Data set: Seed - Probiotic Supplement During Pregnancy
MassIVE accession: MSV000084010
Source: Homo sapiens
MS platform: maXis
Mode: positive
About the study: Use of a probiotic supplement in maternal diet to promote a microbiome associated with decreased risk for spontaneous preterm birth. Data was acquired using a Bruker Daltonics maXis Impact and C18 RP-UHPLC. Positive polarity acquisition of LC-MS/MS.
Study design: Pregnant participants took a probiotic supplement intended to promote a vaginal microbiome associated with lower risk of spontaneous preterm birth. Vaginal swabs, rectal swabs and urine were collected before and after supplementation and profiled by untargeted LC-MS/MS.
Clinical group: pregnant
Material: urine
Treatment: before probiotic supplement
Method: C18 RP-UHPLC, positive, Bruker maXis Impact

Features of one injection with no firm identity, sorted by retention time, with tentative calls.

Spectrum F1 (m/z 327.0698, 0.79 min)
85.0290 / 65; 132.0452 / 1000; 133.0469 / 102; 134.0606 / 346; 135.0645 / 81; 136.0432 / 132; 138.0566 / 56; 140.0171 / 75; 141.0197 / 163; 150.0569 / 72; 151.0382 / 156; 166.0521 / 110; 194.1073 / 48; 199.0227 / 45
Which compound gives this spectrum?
The ion is C12H16NaO9+. A better scan would help confirm this. Some main peaks are unassigned, so the spectrum may be mixed.

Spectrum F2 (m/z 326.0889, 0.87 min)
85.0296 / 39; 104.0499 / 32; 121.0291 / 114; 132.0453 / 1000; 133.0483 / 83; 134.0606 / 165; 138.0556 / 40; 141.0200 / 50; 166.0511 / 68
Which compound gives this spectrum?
C14H16NO8+; most likely C14H15NO8 as [M+H]+. No structure assigned.
Peak assignments: 121.0291 C7H5O2+ | 132.0453 C8H6NO+ loss of C6H10O7 | 134.0606 C8H8NO+ loss of C6H8O7 | 141.0200 C6H5O4+ loss of C8H11NO4 | 166.0511 C8H8NO3+ loss of C6H8O5
Chance of each structure for C14H15NO8 [M+H]+: O=C1Nc2ccccc2C1OC1OC(C(=O)O)C(O)C(O)C1O (in silico), p=20% | Dihyroxy-1H-indole glucuronide I, O=C(O)C1OC(Oc2cc3[nH]ccc3cc2O)C(O)C(O)C1O, p=4% | not listed, p=76%

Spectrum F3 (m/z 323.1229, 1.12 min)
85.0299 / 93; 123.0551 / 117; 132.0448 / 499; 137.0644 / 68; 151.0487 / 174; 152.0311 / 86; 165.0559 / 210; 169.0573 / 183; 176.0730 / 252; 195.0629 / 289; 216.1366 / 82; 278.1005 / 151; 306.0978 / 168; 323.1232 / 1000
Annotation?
C13H20N2NaO6+; most likely C13H20N2O6 as [M+Na]+. No structure assigned. Class: Carboxylic acids and derivatives. A better scan would help confirm this.
Peak assignments: 85.0299 C4H5O2+ | 123.0551 C6H7N2O+ | 132.0448 C8H6NO+ loss of C5H14NNaO5 | 151.0487 C5H8N2NaO2+ loss of C8H12O4 | 165.0559 C9H9O3+ loss of C4H11N2NaO3 | 176.0730 C10H10NO2+ loss of C3H10NNaO4 | 216.1366 C12H19NNaO+ loss of CHNO5 | 278.1005 C12H17NNaO5+ loss of CH3NO | 306.0978 C13H17NNaO6+ loss of NH3 | 323.1232 C13H20N2NaO6+ (precursor)

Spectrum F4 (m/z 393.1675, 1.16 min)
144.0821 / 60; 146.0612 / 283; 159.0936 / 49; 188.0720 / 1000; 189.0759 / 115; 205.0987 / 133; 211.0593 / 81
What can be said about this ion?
Formula candidates: C19H25N2O7+ (score 0.52, explains 96%). If right, neutral C19H24N2O7, [M+H]+. If C19H25N2O7+: fragments: 211.0593 C10H11O5+, 205.0987 C11H13N2O2+, 188.0720 C11H10NO2+, 159.0936 C10H11N2+, 146.0612 C9H8NO+, 144.0821 C10H10N+.

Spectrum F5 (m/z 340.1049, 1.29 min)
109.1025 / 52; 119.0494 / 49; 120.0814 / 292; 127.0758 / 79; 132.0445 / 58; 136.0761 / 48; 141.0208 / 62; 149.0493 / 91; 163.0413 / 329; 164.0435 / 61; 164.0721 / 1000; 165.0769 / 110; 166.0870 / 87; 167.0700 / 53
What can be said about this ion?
Ion formula probably C15H18NO8+.
Peak assignments: 109.1025 C8H13+ | 119.0494 C8H7O+ | 120.0814 C8H10N+ | 127.0758 C7H11O2+ | 132.0445 C8H6NO+ | 136.0761 C8H10NO+ | 163.0413 C9H7O3+ loss of C6H11NO5 | 164.0721 C9H10NO2+ loss of C6H8O6 | 166.0870 C9H12NO2+ loss of C6H6O6 | 167.0700 C9H11O3+ loss of C6H7NO5

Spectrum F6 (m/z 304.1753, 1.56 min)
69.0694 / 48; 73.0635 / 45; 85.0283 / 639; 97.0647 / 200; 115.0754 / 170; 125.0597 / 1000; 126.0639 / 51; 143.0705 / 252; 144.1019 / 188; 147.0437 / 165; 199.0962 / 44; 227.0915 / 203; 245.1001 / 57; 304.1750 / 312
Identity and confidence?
Likely the lipid CAR 7:1;O2 (C14H25NO6, [M+H]+).
Peak assignments: 69.0694 C5H9+ | 85.0283 C4H5O2+ | 97.0647 C6H9O+ | 115.0754 C6H11O2+ loss of C8H15NO4 | 125.0597 C7H9O2+ loss of C7H17NO4 | 143.0705 C7H11O3+ loss of C7H15NO3 | 144.1019 C7H14NO2+ loss of C7H12O4 | 147.0437 C9H7O2+ loss of C5H19NO4 | 199.0962 C10H15O4+ loss of C4H11NO2 | 227.0915 C11H15O5+ loss of C3H11NO | 304.1750 C14H26NO6+ (precursor)

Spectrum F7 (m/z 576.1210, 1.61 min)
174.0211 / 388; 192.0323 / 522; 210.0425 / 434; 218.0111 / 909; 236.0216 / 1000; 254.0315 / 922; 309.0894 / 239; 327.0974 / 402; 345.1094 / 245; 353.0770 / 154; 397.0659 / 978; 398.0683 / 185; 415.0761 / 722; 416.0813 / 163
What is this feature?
Formula candidates: C26H26NO12S+ (score 0.28, explains 100%).

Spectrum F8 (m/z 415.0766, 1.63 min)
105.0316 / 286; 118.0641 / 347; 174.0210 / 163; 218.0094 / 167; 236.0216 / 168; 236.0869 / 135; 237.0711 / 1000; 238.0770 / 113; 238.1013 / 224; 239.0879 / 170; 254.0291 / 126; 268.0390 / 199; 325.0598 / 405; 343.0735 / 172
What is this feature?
Formula candidates: C18H20N2NaO4S2+ (score 0.26, explains 100%); C15H19N4O6S2+ (score 0.13, explains 100%).

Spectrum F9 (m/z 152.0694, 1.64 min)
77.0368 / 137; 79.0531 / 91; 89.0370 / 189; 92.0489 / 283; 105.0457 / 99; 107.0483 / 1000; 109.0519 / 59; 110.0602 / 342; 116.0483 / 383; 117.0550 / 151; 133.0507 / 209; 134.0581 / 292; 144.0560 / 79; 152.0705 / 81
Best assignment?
Ion formula probably C6H11NNaO2+.
Peak assignments: 107.0483 C5H8NaO+ loss of CH3NO | 110.0602 C6H8NO+ loss of H3NaO | 134.0581 C6H9NNaO+ loss of H2O | 152.0705 C6H11NNaO2+ (precursor)

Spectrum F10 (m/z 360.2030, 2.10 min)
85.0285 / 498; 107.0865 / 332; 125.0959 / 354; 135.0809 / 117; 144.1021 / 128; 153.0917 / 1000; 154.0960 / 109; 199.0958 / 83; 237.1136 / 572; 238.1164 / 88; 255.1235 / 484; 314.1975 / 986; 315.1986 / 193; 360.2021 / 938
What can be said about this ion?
C17H30NO7+; most likely C17H29NO7 as [M+H]+. No structure assigned. Class: Fatty Acyls.
Peak assignments: 85.0285 C4H5O2+ | 107.0865 C8H11+ | 125.0959 C8H13O+ | 135.0809 C9H11O+ | 144.1021 C7H14NO2+ | 153.0917 C9H13O2+ | 199.0958 C10H15O4+ loss of C7H15NO3 | 255.1235 C13H19O5+ loss of C4H11NO2 | 314.1975 C16H28NO5+ loss of CH2O2 | 360.2021 C17H30NO7+ (precursor)

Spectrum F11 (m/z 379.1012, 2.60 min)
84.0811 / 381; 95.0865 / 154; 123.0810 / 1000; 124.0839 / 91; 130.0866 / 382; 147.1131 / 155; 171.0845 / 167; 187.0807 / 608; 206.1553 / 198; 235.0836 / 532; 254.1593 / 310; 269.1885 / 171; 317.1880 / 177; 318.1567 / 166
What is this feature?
Fragments with one fitting formula: 95.0865 C7H11+, 84.0811 C5H10N+.

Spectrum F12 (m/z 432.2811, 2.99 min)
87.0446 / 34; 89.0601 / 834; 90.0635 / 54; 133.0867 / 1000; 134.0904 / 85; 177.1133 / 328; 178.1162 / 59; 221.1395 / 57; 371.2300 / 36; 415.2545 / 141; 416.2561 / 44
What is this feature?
[M+NH4]+ of C18H38O10, probably Nonaethylene glycol, OCCOCCOCCOCCOCCOCCOCCOCCOCCO. Class: Organooxygen compounds.
Peak assignments: 89.0601 C4H9O2+ | 133.0867 C6H13O3+ | 177.1133 C8H17O4+ | 221.1395 C10H21O5+ | 415.2545 C18H39O10+ loss of NH3
Chance of each structure for C18H38O10 [M+NH4]+: Nonaethylene glycol, OCCOCCOCCOCCOCCOCCOCCOCCOCCO, p=87% | not listed, p=13%

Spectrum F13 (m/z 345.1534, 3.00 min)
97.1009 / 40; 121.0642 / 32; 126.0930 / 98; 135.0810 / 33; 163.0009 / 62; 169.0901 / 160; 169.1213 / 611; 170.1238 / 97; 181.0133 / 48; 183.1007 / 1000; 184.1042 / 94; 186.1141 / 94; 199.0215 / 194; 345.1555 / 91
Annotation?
Ion formula probably C16H25O8+. A better scan would help confirm this.

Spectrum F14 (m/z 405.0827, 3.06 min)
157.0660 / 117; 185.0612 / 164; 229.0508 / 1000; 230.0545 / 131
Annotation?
C19H17O10+; most likely C19H16O10 as [M+H]+. No structure assigned. Class: Organooxygen compounds.
Peak assignments: 157.0660 C11H9O+ | 185.0612 C12H9O2+ | 229.0508 C13H9O4+ loss of C6H8O6
Chance of each structure for C19H16O10 [M+H]+: urolithin A 8-O-glucuronide, O=C(O)C1OC(Oc2ccc3c(c2)c(=O)oc2cc(O)ccc23)C(O)C(O)C1O, p=22% | O=C(O)C1OC(Oc2ccc3c(c2)oc(=O)c2cc(O)ccc23)C(O)C(O)C1O, p=17% | not listed, p=61%

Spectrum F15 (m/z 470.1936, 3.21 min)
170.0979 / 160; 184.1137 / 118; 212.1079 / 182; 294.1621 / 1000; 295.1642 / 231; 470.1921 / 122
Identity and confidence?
Mass differences fit C6H8O6 to 294.1621. Fragments with one fitting formula: 170.0979 C12H12N+.

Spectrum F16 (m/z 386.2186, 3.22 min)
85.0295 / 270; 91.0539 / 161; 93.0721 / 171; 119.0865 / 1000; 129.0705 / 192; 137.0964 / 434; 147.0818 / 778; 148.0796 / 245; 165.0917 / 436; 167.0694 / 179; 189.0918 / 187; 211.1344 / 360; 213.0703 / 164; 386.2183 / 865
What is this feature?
C19H32NO7+; most likely C19H31NO7 as [M+H]+. No structure assigned. Class: Fatty Acyls. A better scan would help confirm this.
Peak assignments: 85.0295 C4H5O2+ | 91.0539 C7H7+ | 119.0865 C9H11+ | 129.0705 C10H9+ | 137.0964 C9H13O+ | 147.0818 C10H11O+ | 165.0917 C10H13O2+ | 189.0918 C12H13O2+ loss of C7H19NO5 | 211.1344 C12H19O3+ loss of C7H13NO4 | 386.2183 C19H32NO7+ (precursor)

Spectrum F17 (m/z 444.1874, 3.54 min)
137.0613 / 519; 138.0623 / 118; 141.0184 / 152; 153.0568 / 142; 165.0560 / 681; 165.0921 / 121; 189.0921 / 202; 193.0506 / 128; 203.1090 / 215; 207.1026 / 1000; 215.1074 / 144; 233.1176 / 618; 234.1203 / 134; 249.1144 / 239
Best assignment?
Ion formula probably C20H30NO10+. Another ion of the same compound would help confirm this.
Peak assignments: 137.0613 C8H9O2+ | 141.0184 C6H5O4+ | 153.0568 C8H9O3+ | 165.0560 C9H9O3+ | 165.0921 C10H13O2+ | 189.0921 C12H13O2+ | 193.0506 C10H9O4+ | 203.1090 C13H15O2+ | 207.1026 C12H15O3+ | 215.1074 C14H15O2+ | 233.1176 C14H17O3+ | 249.1144 C14H17O4+ loss of C6H13NO6

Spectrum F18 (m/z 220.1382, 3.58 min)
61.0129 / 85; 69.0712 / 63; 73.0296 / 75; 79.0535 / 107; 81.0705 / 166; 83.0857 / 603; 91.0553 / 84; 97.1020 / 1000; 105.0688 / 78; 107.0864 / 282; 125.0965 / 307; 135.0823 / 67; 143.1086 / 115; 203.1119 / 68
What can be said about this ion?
Ion formula probably C10H22NO2S+. The call may need more than this one scan.
Peak assignments: 69.0712 C5H9+ loss of C5H13NO2S | 73.0296 C3H5O2+ loss of C7H17NS | 79.0535 C6H7+ loss of C4H15NO2S | 81.0705 C6H9+ loss of C4H13NO2S | 83.0857 C6H11+ loss of C4H11NO2S | 91.0553 C7H7+ loss of C3H15NO2S | 97.1020 C7H13+ loss of C3H9NO2S | 107.0864 C8H11+ loss of C2H11NO2S | 125.0965 C8H13O+ loss of C2H9NOS | 143.1086 C8H15O2+ loss of C2H7NS | 203.1119 C10H19O2S+ loss of NH3

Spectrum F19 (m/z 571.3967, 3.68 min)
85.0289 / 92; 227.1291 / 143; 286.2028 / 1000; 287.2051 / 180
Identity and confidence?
Ion formula probably C30H55N2O8+. Class: Fatty Acyls.
Peak assignments: 85.0289 C4H5O2+ | 227.1291 C12H19O4+ | 286.2028 C15H28NO4+

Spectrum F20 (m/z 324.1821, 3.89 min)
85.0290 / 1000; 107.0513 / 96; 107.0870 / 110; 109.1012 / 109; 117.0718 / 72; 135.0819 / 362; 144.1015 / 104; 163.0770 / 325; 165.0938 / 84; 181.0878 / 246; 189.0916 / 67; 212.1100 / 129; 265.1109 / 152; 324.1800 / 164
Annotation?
C17H26NO5+; most likely C17H25NO5 as [M+H]+. No structure assigned. Class: Fatty Acyls.
Peak assignments: 85.0290 C4H5O2+ | 107.0870 C8H11+ | 109.1012 C8H13+ | 117.0718 C9H9+ | 135.0819 C9H11O+ loss of C8H15NO4 | 144.1015 C7H14NO2+ loss of C10H12O3 | 163.0770 C10H11O2+ loss of C7H15NO3 | 181.0878 C10H13O3+ loss of C7H13NO2 | 189.0916 C12H13O2+ loss of C5H13NO3 | 212.1100 C14H14NO+ loss of C3H12O4 | 265.1109 C14H17O5+ loss of C3H9N | 324.1800 C17H26NO5+ (precursor)

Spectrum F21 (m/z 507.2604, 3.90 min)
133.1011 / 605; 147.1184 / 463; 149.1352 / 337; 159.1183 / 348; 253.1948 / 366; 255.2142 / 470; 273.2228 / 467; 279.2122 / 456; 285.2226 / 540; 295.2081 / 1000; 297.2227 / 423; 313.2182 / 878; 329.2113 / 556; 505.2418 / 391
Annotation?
Ion formula probably C27H39O9+.
Peak assignments: 133.1011 C10H13+ | 147.1184 C11H15+ | 159.1183 C12H15+ | 253.1948 C19H25+ | 255.2142 C19H27+ | 273.2228 C19H29O+ | 279.2122 C21H27+ | 285.2226 C20H29O+ | 295.2081 C21H27O+ | 297.2227 C21H29O+ | 313.2182 C21H29O2+ loss of C6H10O7 | 329.2113 C21H29O3+ loss of C6H10O6

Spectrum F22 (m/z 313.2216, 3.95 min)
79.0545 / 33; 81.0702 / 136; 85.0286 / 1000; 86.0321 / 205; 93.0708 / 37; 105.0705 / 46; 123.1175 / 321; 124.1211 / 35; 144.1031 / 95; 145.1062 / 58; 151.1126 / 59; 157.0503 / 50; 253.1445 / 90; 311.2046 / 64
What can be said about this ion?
Ion formula probably C17H30NO4+. The selected precursor is its M+1 isotope peak.

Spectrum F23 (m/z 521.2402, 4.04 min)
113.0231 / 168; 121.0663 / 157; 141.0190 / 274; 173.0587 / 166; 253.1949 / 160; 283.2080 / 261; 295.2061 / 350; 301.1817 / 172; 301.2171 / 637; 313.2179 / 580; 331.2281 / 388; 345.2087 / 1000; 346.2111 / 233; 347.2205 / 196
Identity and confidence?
Formula candidates: C25H38NaO10+ (score 0.10, explains 100%). Mass differences fit C6H8O6 to 345.2087.

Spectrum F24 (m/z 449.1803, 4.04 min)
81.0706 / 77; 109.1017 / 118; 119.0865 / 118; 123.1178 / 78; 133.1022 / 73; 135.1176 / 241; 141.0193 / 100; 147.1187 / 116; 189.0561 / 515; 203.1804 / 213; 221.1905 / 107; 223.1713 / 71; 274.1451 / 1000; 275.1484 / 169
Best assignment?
C21H30NaO9+; most likely C21H30O9 as [M+Na]+. No structure assigned. Another ion of the same compound would help confirm this.
Peak assignments: 81.0706 C6H9+ | 109.1017 C8H13+ | 119.0865 C9H11+ | 123.1178 C9H15+ | 133.1022 C10H13+ | 135.1176 C10H15+ | 141.0193 C6H5O4+ | 147.1187 C11H15+ | 189.0561 C11H9O3+ | 203.1804 C15H23+ | 223.1713 C14H23O2+

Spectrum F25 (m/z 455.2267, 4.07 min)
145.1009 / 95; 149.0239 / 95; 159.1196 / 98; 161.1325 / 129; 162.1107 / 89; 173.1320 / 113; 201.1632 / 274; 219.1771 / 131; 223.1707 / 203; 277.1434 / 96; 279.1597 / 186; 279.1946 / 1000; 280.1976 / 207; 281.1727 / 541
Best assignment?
Mass differences fit C6H8O6 to 279.1946.

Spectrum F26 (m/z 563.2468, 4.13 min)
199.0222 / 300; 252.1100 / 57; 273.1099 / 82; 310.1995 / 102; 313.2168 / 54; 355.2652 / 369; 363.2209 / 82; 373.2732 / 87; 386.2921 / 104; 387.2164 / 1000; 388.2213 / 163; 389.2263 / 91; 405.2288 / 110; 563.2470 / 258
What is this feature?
C27H40NaO11+; most likely C27H40O11 as [M+Na]+. No structure assigned. A better scan would help confirm this.
Peak assignments: 199.0222 C6H8NaO6+ | 273.1099 C14H18NaO4+ | 363.2209 C21H31O5+ | 387.2164 C21H32NaO5+ loss of C6H8O6 | 563.2470 C27H40NaO11+ (precursor)
Chance of each structure for C27H40O11 [M+Na]+: Tetrahydroaldosterone-3-glucuronide, CC12CCC(OC3OC(C(=O)O)C(O)C(O)C3O)CC1CCC1C2C2CC3(C(O)O2)C(C(=O)CO)CCC13, p=15% | CC12CCC(O)CC1CCC1C2C(=O)CC2(C)C1CCC2(O)C(=O)COC1OC(C(=O)O)C(O)C(O)C1O, p=11% | not listed, p=74%

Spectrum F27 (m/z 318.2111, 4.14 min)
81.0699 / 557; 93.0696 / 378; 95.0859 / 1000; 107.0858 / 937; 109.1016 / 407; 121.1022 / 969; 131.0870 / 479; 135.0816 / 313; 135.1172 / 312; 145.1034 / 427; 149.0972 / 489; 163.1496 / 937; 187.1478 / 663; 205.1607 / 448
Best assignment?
Ion formula probably C16H32NO3S+.
Peak assignments: 81.0699 C6H9+ | 93.0696 C7H9+ | 95.0859 C7H11+ | 107.0858 C8H11+ | 109.1016 C8H13+ | 121.1022 C9H13+ loss of C7H19NO3S | 131.0870 C10H11+ loss of C6H21NO3S | 135.0816 C9H11O+ loss of C7H21NO2S | 135.1172 C10H15+ loss of C6H17NO3S | 145.1034 C11H13+ loss of C5H19NO3S | 149.0972 C10H13O+ loss of C6H19NO2S | 163.1496 C12H19+ loss of C4H13NO3S | 187.1478 C14H19+ loss of C2H13NO3S | 205.1607 C14H21O+ loss of C2H11NO2S

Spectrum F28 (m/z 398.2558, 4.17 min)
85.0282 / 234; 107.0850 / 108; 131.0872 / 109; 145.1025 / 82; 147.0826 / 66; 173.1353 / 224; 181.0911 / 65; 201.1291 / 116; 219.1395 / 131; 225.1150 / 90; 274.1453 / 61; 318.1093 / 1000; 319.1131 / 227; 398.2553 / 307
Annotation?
The ion is C21H36NO6+. A better scan would help confirm this. Some main peaks are unassigned, so the spectrum may be mixed.

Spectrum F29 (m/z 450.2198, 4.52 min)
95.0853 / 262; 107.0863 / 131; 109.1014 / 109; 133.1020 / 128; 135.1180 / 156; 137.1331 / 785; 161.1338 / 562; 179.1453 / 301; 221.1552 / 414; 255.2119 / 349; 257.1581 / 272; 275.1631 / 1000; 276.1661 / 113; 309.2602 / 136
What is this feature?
Formula candidates: C20H38NO6P2+ (score 0.14, explains 93%). Fragments with one fitting formula: 161.1338 C12H17+, 137.1331 C10H17+, 135.1180 C10H15+, 133.1020 C10H13+, 107.0863 C8H11+.
